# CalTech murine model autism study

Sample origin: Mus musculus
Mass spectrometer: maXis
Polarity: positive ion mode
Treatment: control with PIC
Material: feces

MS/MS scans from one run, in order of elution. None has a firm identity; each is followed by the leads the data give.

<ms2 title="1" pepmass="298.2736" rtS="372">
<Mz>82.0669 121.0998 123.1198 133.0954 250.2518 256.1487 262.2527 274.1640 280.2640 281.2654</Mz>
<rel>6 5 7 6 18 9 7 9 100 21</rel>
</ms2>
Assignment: The ion is C18H36NO2+.

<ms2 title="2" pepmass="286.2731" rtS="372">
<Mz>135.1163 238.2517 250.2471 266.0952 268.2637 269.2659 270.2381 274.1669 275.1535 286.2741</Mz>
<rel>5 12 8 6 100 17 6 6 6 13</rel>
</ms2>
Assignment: The ion is C17H36NO2+. A better scan would help confirm this.

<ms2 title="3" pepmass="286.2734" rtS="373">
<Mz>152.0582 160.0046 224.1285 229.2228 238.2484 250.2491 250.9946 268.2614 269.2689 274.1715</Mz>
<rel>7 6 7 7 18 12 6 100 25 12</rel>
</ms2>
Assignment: Ion C17H36NO2+, likely [M+H]+ of C17H35NO2; structure open.
Assigned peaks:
  268.2614: C17H34NO+

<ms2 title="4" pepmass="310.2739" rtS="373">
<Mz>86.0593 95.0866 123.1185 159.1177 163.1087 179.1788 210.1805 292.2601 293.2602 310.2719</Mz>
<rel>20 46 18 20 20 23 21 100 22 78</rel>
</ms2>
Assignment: The ion is C19H36NO2+.

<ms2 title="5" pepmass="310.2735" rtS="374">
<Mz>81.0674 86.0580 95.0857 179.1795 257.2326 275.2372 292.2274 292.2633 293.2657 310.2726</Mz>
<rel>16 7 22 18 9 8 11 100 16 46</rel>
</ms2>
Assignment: The ion is C19H36NO2+. A better scan would help confirm this.
Assigned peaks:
  95.0857: C7H11+
  179.1795: C13H23+
  292.2633: C19H34NO+
  310.2726: precursor

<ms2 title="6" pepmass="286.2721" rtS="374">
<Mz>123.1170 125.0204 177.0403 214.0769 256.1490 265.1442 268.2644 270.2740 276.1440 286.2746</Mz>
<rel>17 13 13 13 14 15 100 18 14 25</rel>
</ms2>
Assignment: The ion is C17H36NO2+. A better scan would help confirm this. Much of the strong signal is not assigned to this ion.

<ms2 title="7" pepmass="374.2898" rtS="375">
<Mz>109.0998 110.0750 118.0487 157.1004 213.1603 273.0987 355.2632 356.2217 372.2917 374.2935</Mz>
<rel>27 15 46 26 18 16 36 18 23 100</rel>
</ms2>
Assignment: By mass alone: 157.1004 C12H13+, 118.0487 C4H8NO3+. Formula: undetermined. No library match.

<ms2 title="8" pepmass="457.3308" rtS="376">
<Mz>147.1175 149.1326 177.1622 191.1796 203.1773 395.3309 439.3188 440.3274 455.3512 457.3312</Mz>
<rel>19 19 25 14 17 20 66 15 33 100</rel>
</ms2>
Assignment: The ion is C29H45O4+.

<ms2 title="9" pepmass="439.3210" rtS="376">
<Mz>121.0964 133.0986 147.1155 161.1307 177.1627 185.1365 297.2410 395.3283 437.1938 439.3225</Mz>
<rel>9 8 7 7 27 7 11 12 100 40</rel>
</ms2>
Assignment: Ion formula probably C29H43O3+. A better scan would help confirm this.

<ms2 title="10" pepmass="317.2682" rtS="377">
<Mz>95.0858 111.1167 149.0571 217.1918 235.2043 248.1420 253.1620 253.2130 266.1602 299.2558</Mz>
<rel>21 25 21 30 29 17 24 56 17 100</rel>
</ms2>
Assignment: The ion is C18H37O4+. Much of the strong signal is not assigned to this ion.

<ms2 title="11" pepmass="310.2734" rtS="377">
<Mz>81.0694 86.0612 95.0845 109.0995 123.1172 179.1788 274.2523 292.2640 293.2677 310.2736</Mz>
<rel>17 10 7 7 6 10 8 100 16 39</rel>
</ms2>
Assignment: The ion is C19H36NO2+. A better scan would help confirm this.

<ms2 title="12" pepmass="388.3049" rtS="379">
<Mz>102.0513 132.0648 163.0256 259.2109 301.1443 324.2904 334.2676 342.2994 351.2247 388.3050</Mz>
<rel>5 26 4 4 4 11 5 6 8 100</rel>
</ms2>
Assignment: Ion formula probably C21H42NO5+.

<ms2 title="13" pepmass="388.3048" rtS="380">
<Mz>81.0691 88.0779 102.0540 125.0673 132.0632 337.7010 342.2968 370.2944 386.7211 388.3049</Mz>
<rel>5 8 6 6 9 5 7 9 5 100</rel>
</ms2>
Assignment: Ion formula probably C21H42NO5+. A better scan would help confirm this.

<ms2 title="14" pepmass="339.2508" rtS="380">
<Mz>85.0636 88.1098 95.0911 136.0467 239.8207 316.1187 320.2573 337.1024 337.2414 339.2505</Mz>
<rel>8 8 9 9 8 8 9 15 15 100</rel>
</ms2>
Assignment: Ion formula probably C18H36NaO4+. This ion alone may not settle the call.

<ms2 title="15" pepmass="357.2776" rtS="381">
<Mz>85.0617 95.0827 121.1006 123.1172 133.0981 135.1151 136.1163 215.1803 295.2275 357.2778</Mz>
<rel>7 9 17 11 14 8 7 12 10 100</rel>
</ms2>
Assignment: Ion formula probably C24H37O2+.

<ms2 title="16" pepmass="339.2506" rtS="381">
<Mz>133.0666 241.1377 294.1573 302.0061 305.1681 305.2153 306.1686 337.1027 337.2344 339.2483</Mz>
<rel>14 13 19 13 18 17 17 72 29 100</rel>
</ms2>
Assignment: Ion formula probably C18H36NaO4+. This ion alone may not settle the call. Much of the strong signal is not assigned to this ion.

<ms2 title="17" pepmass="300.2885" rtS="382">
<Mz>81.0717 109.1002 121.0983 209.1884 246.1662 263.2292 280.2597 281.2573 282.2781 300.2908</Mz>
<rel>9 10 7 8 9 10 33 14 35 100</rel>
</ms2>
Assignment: Losses from the precursor: H2O to 282.2781. Formula: undetermined. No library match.

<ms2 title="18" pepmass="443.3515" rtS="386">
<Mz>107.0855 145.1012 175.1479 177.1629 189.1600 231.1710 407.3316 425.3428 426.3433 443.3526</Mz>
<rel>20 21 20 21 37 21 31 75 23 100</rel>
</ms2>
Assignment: By mass alone: 145.1012 C11H13+, 107.0855 C8H11+. Formula: undetermined. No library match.

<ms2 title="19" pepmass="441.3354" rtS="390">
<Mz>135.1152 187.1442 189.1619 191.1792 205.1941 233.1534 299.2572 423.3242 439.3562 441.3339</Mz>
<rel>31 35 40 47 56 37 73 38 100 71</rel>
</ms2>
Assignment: The ion is C29H45O3+.
Assigned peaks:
  135.1152: C10H15+
  189.1619: C14H21+
  191.1792: C14H23+
  205.1941: C15H25+
  233.1534: C15H21O2+
  299.2572: C18H35O3+
  423.3242: C29H43O2+
  441.3339: precursor

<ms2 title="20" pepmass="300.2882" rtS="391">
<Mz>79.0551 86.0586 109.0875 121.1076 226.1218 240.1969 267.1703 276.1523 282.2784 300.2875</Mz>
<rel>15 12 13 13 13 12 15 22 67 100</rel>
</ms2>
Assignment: The ion is C18H38NO2+.

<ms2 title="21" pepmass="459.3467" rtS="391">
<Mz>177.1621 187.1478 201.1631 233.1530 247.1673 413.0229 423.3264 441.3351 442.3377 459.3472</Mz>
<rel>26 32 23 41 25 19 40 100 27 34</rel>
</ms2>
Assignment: Ion C29H47O4+, likely [M+H]+ of C29H46O4; structure open.
Assigned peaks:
  177.1621: C13H21+
  187.1478: C14H19+
  201.1631: C15H21+
  233.1530: C15H21O2+
  247.1673: C16H23O2+
  441.3351: C29H45O3+
  459.3472: precursor

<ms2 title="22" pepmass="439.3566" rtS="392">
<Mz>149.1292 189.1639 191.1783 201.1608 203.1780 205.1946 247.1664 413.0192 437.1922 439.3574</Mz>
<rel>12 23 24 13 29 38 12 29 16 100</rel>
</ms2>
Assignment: The ion is C30H47O2+. A better scan would help confirm this.

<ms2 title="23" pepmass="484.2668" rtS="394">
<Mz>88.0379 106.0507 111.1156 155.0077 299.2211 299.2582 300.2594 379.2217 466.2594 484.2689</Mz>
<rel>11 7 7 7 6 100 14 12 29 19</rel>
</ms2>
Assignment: The ion is C21H43NO9P+. A better scan would help confirm this.

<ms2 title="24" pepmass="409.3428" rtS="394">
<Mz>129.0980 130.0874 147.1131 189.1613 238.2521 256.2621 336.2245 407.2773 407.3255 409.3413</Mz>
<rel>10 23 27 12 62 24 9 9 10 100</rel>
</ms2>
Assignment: Formula: undetermined. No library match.

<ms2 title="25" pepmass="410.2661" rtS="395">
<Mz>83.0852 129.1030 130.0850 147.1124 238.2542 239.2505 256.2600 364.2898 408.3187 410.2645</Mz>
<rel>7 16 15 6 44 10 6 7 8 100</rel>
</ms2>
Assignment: By mass alone: 147.1124 C6H15N2O2+, 83.0852 C6H11+. Formula: undetermined. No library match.

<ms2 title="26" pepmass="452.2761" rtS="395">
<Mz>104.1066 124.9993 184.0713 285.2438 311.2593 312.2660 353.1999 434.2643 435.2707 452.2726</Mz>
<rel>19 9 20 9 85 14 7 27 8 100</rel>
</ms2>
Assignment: Ion formula probably C21H43NO7P+.

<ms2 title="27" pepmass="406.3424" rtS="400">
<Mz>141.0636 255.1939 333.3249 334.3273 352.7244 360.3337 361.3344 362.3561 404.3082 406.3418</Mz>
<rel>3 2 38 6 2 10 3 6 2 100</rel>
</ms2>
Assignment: Ion formula probably C24H44N3O2+. A better scan would help confirm this.
Assigned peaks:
  333.3249: C22H41N2+
  360.3337: C23H42N3+
  406.3418: precursor

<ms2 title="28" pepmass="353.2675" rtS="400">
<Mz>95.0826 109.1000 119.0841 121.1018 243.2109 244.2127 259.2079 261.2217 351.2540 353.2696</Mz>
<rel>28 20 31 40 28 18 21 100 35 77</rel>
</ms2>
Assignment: By mass alone: 119.0841 C9H11+, 109.1000 C8H13+. Formula: undetermined. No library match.

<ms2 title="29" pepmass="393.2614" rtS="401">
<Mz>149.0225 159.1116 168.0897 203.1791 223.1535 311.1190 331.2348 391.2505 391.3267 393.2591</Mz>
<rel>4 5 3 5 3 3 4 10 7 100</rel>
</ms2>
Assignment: Formula: undetermined. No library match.

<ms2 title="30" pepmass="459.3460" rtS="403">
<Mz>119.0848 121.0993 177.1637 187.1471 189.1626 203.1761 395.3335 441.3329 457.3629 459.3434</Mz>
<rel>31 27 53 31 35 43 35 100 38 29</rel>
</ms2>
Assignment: The ion is C29H47O4+. A better scan would help confirm this.

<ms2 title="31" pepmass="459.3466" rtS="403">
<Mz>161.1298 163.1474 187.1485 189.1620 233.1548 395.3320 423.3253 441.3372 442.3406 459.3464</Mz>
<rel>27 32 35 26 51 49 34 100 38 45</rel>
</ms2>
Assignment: The ion is C29H47O4+. A better scan would help confirm this.

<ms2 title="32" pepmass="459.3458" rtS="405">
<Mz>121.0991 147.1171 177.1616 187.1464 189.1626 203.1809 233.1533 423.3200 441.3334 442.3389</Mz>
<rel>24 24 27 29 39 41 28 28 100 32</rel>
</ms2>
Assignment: The ion is C29H47O4+. A better scan would help confirm this.

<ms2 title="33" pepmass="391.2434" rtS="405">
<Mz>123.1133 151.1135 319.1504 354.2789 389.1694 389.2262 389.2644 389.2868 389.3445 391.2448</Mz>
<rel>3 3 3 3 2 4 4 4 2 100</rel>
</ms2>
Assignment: Ion formula probably C21H36NaO5+. This ion alone may not settle the call.

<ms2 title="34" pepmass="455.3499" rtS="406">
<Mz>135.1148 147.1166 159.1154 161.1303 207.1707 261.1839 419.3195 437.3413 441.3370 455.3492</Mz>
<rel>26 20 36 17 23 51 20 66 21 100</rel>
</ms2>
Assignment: The ion is C30H47O3+.
